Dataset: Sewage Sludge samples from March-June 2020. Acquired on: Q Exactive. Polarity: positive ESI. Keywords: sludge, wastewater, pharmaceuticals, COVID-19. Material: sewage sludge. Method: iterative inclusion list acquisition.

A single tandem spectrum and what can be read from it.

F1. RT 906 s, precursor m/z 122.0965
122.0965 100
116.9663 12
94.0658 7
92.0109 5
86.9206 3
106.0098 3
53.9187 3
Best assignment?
Ion formula probably C8H12N+. A better scan would help confirm this.
